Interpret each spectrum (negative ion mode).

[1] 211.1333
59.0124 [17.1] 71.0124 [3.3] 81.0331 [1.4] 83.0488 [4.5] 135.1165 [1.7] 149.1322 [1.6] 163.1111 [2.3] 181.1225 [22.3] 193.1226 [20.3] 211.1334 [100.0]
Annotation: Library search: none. Formula: undetermined. Losses from the precursor: H2O to 193.1226, CH2O to 181.1225. CE 27.5.

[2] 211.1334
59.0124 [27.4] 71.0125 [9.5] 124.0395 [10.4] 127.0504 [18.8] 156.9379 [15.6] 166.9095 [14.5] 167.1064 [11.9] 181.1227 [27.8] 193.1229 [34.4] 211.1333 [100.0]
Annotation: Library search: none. Formula: undetermined. Losses from the precursor: H2O to 193.1229, CH2O to 181.1227. CE 27.5.

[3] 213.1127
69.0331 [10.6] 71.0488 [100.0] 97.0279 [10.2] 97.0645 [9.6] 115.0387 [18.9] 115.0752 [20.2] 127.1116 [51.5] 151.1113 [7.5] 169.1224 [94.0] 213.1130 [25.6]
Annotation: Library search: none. Formula: undetermined. Losses from the precursor: CO2 to 169.1224, C3H2O3 to 127.1116. CE 27.5.

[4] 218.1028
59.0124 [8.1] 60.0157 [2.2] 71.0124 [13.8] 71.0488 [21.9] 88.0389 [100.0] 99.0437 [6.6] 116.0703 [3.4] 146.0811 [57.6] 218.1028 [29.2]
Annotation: Best structure, with high confidence: pantothenic acid, CC(C)(CO)C(O)C(=O)NCCC(=O)O (C9H17NO5, [M-H]-). CE 27.5.

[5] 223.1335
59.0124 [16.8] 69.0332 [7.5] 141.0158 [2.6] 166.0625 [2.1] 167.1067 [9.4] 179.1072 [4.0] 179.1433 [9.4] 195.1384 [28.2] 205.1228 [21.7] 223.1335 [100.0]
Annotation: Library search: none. Formula: undetermined. Losses from the precursor: H2O to 205.1228, CO to 195.1384, CO2 to 179.1433. CE 27.5.

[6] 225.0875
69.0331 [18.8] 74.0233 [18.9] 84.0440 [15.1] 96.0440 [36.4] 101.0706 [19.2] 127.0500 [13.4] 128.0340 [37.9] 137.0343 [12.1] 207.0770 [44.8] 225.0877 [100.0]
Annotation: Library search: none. Formula: undetermined. Losses from the precursor: H2O to 207.0770, C5H7NO3 to 96.0440. CE 27.5.

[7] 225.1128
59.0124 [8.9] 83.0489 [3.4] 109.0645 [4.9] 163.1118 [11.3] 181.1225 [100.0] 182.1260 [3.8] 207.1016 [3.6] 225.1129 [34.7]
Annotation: Best ion formula, uncertain: C12H17O4-. This spectrum alone may not be enough to confirm it. CE 27.5.

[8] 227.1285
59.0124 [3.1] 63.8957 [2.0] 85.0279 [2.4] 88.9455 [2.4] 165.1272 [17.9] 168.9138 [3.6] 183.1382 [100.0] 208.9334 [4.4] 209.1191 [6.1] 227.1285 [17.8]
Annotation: Best ion formula, uncertain: C12H19O4-. This spectrum alone may not be enough to confirm it. CE 27.5.

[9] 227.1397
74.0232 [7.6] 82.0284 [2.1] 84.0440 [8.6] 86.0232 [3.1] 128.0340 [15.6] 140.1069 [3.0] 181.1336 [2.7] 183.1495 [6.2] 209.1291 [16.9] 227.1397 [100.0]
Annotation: Composition C11H19N2O3-; not identified further. CE 27.5.

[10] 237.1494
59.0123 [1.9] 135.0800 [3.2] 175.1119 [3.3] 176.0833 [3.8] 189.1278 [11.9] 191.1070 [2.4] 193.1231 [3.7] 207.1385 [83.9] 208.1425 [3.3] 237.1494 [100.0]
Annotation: C14H21O3-; most likely C14H22O3 as [M-H]-. No structure assigned. CE 27.5.

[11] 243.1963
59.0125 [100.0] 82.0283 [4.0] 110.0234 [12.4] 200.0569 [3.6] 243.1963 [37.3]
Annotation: Best ion formula, uncertain: C14H27O3-. CE 27.5.

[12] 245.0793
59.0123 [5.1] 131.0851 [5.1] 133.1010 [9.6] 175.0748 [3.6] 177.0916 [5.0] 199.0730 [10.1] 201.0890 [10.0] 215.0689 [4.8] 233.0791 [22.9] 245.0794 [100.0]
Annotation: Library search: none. Formula: undetermined. Losses from the precursor: CH2O to 215.0689, CO2 to 201.0890. CE 27.5.

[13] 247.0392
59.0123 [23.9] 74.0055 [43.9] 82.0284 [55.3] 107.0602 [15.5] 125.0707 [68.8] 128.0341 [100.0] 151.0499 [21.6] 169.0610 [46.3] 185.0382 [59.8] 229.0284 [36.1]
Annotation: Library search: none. Formula: undetermined. Losses from the precursor: H2O to 229.0284. CE 27.5.

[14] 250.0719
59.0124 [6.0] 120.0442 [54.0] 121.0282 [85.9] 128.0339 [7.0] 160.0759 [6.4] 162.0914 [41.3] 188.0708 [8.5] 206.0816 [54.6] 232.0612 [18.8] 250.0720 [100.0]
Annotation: C12H12NO5-; most likely C12H13NO5 as [M-H]-. No structure assigned. CE 27.5.

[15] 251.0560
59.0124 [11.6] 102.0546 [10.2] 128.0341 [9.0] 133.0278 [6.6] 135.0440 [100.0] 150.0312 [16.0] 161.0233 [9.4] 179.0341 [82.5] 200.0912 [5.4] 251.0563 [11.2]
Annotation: C12H11O6-; most likely C12H12O6 as [M-H]-. No structure assigned. CE 27.5.

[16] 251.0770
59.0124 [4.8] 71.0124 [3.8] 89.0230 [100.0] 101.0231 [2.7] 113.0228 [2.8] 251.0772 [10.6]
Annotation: Best ion formula, uncertain: C9H15O8-. This spectrum alone may not be enough to confirm it. CE 27.5.

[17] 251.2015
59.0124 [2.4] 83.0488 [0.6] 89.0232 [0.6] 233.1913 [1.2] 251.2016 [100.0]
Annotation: Composition C16H27O2-; not identified further. CE 27.5.

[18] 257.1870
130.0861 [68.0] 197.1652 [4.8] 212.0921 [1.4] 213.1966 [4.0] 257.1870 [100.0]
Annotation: C13H25N2O3-; most likely C13H26N2O3 as [M-H]-. No structure assigned. CE 27.5.

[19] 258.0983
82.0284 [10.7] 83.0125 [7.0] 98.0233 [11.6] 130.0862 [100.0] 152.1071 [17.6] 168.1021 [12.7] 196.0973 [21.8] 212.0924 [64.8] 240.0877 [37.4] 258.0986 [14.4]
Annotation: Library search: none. Formula: undetermined. Losses from the precursor: H2O to 240.0877, CH2O2 to 212.0924. CE 27.5.

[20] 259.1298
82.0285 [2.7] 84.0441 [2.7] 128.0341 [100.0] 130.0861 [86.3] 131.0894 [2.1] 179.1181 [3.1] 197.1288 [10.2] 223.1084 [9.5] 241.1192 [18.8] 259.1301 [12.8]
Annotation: Best ion formula, uncertain: C11H19N2O5-. This spectrum alone may not be enough to confirm it. CE 27.5.

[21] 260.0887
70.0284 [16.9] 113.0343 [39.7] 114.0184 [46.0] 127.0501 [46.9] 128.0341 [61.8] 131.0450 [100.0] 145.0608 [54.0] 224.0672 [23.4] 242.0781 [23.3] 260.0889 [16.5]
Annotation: Best ion formula, uncertain: C9H14N3O6-. This spectrum alone may not be enough to confirm it. CE 27.5.

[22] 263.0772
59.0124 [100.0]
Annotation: C10H15O8-; most likely C10H16O8 as [M-H]-. No structure assigned. CE 27.5.

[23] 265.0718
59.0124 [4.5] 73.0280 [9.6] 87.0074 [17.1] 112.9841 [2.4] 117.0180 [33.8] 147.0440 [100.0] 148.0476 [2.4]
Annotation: Best ion formula, uncertain: C13H13O6-. CE 27.5.

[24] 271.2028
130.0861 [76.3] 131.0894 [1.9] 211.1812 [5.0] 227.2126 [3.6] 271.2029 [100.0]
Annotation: C14H27N2O3-; most likely C14H28N2O3 as [M-H]-. No structure assigned. CE 27.5.

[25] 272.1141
81.0204 [9.2] [CH5O4-] 82.0284 [32.8] 98.0234 [20.9] 130.0862 [18.7] 140.0704 [14.1] 152.1070 [38.9] 168.1020 [17.2] 196.0974 [37.2] [C10H14NO3- (loss of C2H4O3)] 212.0923 [100.0] [C10H14NO4- (loss of C2H4O2)] 240.0873 [38.2] [C11H14NO5- (loss of CH4O)]
Annotation: Best ion formula, uncertain: C12H18NO6-. CE 27.5.

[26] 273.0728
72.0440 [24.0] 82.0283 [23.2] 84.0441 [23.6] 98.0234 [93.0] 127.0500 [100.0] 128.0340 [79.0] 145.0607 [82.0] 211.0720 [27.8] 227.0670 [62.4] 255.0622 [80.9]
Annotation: Best ion formula, uncertain: C10H13N2O7-. CE 27.5.

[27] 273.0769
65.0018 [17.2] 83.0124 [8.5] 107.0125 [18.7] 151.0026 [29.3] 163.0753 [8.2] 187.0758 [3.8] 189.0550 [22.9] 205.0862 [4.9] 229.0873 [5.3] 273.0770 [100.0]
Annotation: C15H13O5-; most likely C15H14O5 as [M-H]-. No structure assigned. CE 27.5.

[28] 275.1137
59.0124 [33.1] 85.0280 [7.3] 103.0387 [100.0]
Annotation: Composition C12H19O7-; not identified further. CE 27.5.

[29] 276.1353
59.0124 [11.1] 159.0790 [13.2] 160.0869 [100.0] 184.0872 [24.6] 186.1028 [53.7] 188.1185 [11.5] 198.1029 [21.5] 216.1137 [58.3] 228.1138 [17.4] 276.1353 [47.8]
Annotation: Composition C14H18N3O3-; not identified further. CE 27.5.

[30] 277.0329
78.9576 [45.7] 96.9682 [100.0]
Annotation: Composition C6H14O10P-; not identified further. CE 27.5.

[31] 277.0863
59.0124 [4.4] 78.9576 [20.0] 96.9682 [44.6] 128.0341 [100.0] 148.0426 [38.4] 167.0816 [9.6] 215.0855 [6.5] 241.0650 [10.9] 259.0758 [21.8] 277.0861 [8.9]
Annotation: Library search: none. Formula: undetermined. Losses from the precursor: H2O to 259.0758, 2 H2O to 241.0650. CE 27.5.

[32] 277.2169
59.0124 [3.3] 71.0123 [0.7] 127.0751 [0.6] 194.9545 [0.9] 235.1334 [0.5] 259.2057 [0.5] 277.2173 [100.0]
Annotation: Composition C18H29O2-; not identified further. CE 27.5.

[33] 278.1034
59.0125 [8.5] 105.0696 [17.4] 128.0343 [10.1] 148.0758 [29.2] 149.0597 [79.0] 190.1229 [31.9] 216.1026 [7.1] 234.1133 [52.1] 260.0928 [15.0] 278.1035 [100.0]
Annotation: Composition C14H16NO5-; not identified further. CE 27.5.

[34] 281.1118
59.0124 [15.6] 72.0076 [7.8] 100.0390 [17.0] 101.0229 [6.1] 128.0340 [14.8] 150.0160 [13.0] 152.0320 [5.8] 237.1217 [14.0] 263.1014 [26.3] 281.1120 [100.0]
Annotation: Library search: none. Formula: undetermined. Losses from the precursor: H2O to 263.1014, CO2 to 237.1217. CE 27.5.

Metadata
Study organism: Physcomitrium patens
Acquired on: Q Exactive
Study: Reference metabolome of Physcomitrium patens, several tissues, redundant spectra removed
